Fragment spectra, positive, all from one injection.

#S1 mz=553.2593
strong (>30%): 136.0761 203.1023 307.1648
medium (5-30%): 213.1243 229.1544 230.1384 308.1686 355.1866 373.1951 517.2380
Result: Precursor loses 2 H2O to 517.2380, C6H12O6 to 373.1951, C12H20O10 to 229.1544. By mass alone: 136.0761 C8H10NO+. tR 1.2 min.

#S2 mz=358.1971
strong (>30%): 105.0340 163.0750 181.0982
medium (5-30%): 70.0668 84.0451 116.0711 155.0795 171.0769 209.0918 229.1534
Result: Tentative composition C16H28N3O6+. This spectrum alone may not be enough to confirm it. tR 1.3 min.
Annotated peaks: m/z 209.0918 C10H13N2O3+; m/z 181.0982 C9H13N2O2+; m/z 171.0769 C7H11N2O3+; m/z 163.0750 C10H11O2+; m/z 116.0711 C5H10NO2+; m/z 105.0340 C7H5O+; m/z 84.0451 C4H6NO+

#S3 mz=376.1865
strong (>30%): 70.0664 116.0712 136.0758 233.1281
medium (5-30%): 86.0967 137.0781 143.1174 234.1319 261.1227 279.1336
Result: Tentatively Pro-Tyr-Pro, O=C(NC(Cc1ccc(O)cc1)C(=O)N1CCCC1C(=O)O)C1CCCN1 or a related isomer (C19H25N3O5, [M+H]+). tR 1.3 min.
Possible structures for C19H25N3O5 [M+H]+ (probability): Pro-Tyr-Pro, O=C(NC(Cc1ccc(O)cc1)C(=O)N1CCCC1C(=O)O)C1CCCN1: 0.62; Tyr-Pro-Pro, NC(Cc1ccc(O)cc1)C(=O)N1CCCC1C(=O)N1CCCC1C(=O)O: 0.08; other: 0.30
Annotated peaks: m/z 279.1336 C14H19N2O4+ loss of C5H7NO; m/z 261.1227 C14H17N2O3+; m/z 233.1281 C13H17N2O2+; m/z 143.1174 C7H15N2O+; m/z 136.0758 C8H10NO+; m/z 116.0712 C5H10NO2+; m/z 86.0967 C5H12N+

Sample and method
Organism: Homo sapiens
Mass spectrometer: maXis
Method: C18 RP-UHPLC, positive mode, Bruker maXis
Material: milk feed
Clinical group: preterm infant
Data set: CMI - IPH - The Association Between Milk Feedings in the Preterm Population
